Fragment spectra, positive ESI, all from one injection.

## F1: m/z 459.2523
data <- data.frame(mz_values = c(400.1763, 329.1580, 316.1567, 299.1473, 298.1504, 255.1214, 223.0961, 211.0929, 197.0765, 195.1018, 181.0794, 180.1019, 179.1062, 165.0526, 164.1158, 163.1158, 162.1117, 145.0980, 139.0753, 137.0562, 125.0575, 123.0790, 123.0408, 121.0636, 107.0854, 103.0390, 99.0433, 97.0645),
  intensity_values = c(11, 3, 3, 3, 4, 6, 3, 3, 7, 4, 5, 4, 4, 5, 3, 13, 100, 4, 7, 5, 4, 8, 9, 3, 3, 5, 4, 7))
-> Mass differences fit C3H9N to 400.1763. Low-mass fragments fit 162.1117 C7H16NO3+, 97.0645 C6H9O+. RT = 345 s

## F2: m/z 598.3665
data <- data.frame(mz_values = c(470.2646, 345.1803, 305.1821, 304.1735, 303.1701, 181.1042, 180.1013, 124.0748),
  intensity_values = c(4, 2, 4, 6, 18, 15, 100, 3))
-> Tentative composition C33H49N4O6+. What was isolated is the M+1 isotope of that ion. Estimated probability 0.58. RT = 353 s

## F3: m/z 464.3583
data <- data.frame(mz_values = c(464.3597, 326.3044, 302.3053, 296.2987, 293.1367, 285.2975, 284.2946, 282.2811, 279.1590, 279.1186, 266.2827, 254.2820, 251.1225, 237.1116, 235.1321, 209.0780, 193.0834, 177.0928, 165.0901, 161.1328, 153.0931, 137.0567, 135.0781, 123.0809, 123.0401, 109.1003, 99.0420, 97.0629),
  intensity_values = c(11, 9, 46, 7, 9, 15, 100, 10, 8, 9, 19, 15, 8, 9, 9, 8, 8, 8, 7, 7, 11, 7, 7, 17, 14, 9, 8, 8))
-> Tentative composition C24H50NO7+. RT = 383 s

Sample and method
Source given for the study: Homo sapiens
MS platform: maXis
Preparation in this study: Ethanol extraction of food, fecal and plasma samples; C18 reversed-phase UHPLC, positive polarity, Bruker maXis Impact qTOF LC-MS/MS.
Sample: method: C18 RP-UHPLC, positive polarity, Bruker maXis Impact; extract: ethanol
Study: CIAO C18-LC-MS/MS Positive Polarity
Keywords: fecal, plasma, food
